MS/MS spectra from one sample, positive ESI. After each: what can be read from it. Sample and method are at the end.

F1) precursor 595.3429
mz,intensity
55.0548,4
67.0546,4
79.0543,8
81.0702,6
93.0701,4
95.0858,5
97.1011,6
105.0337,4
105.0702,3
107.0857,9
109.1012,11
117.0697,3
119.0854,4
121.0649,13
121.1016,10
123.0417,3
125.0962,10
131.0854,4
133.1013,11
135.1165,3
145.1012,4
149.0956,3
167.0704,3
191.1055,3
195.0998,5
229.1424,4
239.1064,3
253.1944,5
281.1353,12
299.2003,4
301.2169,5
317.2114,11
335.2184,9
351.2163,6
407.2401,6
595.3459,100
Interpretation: Low-mass fragments fit 145.1012 C11H13+, 135.1165 C10H15+, 133.1013 C10H13+, 131.0854 C10H11+, 121.1016 C9H13+, 119.0854 C9H11+, 117.0697 C9H9+, 109.1012 C8H13+, 107.0857 C8H11+, 105.0702 C8H9+, 97.1011 C7H13+, 95.0858 C7H11+, 93.0701 C7H9+, 81.0702 C6H9+, 79.0543 C6H7+, 67.0546 C5H7+, 55.0548 C4H7+. Ranked ion formulas (unconfirmed): C30H52NaO10+ (100% of fragment height). RT 4.8 min.

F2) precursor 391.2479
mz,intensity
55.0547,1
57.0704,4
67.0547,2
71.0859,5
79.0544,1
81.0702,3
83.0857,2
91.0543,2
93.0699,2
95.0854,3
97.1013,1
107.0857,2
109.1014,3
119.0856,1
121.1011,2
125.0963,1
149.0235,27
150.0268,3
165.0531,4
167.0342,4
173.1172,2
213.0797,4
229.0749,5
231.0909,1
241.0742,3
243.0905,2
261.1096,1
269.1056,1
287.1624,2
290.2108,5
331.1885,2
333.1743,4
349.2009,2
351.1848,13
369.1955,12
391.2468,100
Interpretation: The ion is C23H35O5+. RT 4.8 min.

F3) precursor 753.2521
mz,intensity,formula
107.0497,2,
119.0855,3,
131.0491,20,C9H7O+
132.0523,2,
145.0284,6,C9H5O2+
147.0438,4,
159.0419,31,C8H8NaO2+
161.0598,3,
163.0757,6,C10H11O2+
171.0414,10,C9H8NaO2+
172.0495,12,C9H9NaO2+•
175.0365,16,C8H8NaO3+
177.0549,19,C10H9O3+
178.0578,3,
185.0572,28,C10H10NaO2+
186.0633,3,
201.0525,9,C10H10NaO3+
202.0597,7,
216.0397,16,C10H9NaO4+•
217.0449,3,
243.0624,3,
244.0699,3,
335.2181,3,
337.2349,9,
338.2375,2,
365.0998,8,C19H18NaO6+
379.1143,4,
380.1230,37,C20H21NaO6+•
381.1298,11,
395.1112,8,
396.1158,3,
437.1934,88,C24H30NaO6+
438.1971,100,
439.2003,21,
753.2527,67,C40H42NaO13+ (precursor)
Interpretation: Tentatively Erythro-carolignan E, COc1cc(C=CC(=O)OCCCc2ccc(OC(COC(=O)C=Cc3ccc(O)c(OC)c3)C(O)c3ccc(O)c(OC)c3)c(OC)c2)ccc1O or a related isomer (C40H42O13, [M+Na]+). RT 4.8 min.
Structure candidates for C40H42O13 [M+Na]+, most likely first: Erythro-carolignan E, COc1cc(C=CC(=O)OCCCc2ccc(OC(COC(=O)C=Cc3ccc(O)c(OC)c3)C(O)c3ccc(O)c(OC)c3)c(OC)c2)ccc1O: 32%; COc1ccc(C(O)C(COC(=O)C=Cc2ccc(O)c(OC)c2)Oc2ccc(CCCOC(=O)C=Cc3ccc(O)c(OC)c3)cc2OC)cc1O: 4%; other: 64%

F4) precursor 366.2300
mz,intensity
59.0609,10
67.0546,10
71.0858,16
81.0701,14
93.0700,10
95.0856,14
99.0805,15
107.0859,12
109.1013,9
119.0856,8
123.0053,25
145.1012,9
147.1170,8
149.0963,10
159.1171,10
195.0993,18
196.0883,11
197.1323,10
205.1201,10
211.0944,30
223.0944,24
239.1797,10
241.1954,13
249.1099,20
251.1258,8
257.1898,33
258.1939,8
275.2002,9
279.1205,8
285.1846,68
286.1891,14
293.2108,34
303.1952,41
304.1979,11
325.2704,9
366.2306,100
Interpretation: Low-mass fragments fit 159.1171 C12H15+, 147.1170 C11H15+, 145.1012 C11H13+, 119.0856 C9H11+, 109.1013 C8H13+, 107.0859 C8H11+, 95.0856 C7H11+, 93.0700 C7H9+, 81.0701 C6H9+, 71.0858 C5H11+, 67.0546 C5H7+, 59.0609 C2H7N2+. RT 4.8 min.

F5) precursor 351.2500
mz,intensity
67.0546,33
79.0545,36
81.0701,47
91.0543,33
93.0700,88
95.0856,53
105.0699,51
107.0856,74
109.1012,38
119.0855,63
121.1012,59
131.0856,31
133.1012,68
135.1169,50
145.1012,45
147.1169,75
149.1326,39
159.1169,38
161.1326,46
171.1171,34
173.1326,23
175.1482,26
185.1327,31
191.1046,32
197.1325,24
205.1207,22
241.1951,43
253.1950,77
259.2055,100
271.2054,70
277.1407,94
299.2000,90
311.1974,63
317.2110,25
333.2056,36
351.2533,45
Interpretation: Low-mass fragments fit 149.1326 C11H17+, 147.1169 C11H15+, 145.1012 C11H13+, 135.1169 C10H15+, 133.1012 C10H13+, 131.0856 C10H11+, 121.1012 C9H13+, 119.0855 C9H11+, 109.1012 C8H13+, 107.0856 C8H11+, 105.0699 C8H9+, 95.0856 C7H11+, 93.0700 C7H9+, 91.0543 C7H7+, 81.0701 C6H9+, 79.0545 C6H7+, 67.0546 C5H7+. RT 4.8 min.

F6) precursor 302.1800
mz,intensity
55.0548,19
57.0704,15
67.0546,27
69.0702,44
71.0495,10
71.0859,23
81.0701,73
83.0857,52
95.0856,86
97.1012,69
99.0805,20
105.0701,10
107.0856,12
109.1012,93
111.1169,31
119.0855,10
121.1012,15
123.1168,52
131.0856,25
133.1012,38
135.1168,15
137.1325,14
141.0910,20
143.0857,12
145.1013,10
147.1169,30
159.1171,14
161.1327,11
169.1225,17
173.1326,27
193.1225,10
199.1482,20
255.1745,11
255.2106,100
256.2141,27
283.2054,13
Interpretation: Low-mass fragments fit 137.1325 C10H17+, 135.1168 C10H15+, 123.1168 C9H15+, 121.1012 C9H13+, 111.1169 C8H15+, 109.1012 C8H13+, 107.0856 C8H11+, 97.1012 C7H13+, 95.0856 C7H11+, 83.0857 C6H11+, 81.0701 C6H9+, 71.0859 C5H11+, 71.0495 C4H7O+, 69.0702 C5H9+, 67.0546 C5H7+, 57.0704 C4H9+, 55.0548 C4H7+. RT 4.8 min.

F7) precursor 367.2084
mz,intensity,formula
59.0609,9,
67.0547,9,C5H7+
69.0702,7,C5H9+
71.0858,16,C5H11+
81.0701,12,C6H9+
93.0700,9,C7H9+
95.0856,9,C7H11+
97.1013,8,C7H13+
99.0804,12,C6H11O+
105.0698,8,C8H9+
107.0855,12,C8H11+
109.1013,13,C8H13+
111.0054,8,C3H4NaO3+
119.0856,10,C9H11+
123.0053,9,C4H4NaO3+
125.0962,7,C8H13O+
133.1012,9,C10H13+
135.0794,7,
141.0160,7,C4H6NaO4+
159.1171,7,C12H15+
173.1324,9,C13H17+ loss of C5H15NaO6
177.1273,7,C12H17O+ loss of C6H15NaO5
195.0993,79,C9H16NaO3+ loss of C9H16O3
196.0879,8,
196.1032,7,
211.0945,25,C9H16NaO4+ loss of C9H16O2
212.0975,11,
223.0943,47,C10H16NaO4+ loss of C8H16O2
249.1096,33,C12H18NaO4+ loss of C6H14O2
257.1895,7,
275.2000,10,
285.1852,8,
293.2104,19,
303.1951,7,C17H28NaO3+ loss of CH2O2 + H2O
327.1926,22,
367.2079,100,C18H32NaO6+ (precursor)
Interpretation: Ion formula probably C18H32NaO6+. RT 4.8 min.

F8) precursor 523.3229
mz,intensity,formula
67.0545,9,C5H7+
71.0496,3,
79.0544,3,
81.0702,10,C6H9+
83.0859,3,
91.0543,5,C7H7+
93.0699,8,C7H9+
95.0491,6,C6H7O+
95.0854,8,C7H11+
107.0853,10,C8H11+
109.0650,3,
109.1013,11,C8H13+
119.0858,7,C9H11+
121.0648,9,C8H9O+
121.1013,8,C9H13+
123.0806,3,
123.1170,3,
125.0963,7,C8H13O+
133.1013,7,C10H13+
135.1172,5,C10H15+
137.0597,5,C8H9O2+
137.0961,3,
145.1011,5,C11H13+
147.1173,3,
149.0961,6,C10H13O+
195.0994,7,C9H16NaO3+
209.0789,5,C9H14NaO4+
211.0942,52,C9H16NaO4+
212.0975,6,
251.1804,3,
277.2160,3,
317.2101,16,C18H30NaO3+
333.2038,3,
335.2193,100,C18H32NaO4+ loss of C9H16O4
336.2229,21,
523.3280,84,C27H48NaO8+ (precursor)
Interpretation: Ion C27H48NaO8+, likely [M+Na]+ of C27H48O8; structure open. RT 4.8 min.

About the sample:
Instrument: Q Exactive
Sample metadata: run type: medium control; material: bedding
Data set: ONR RatStudy
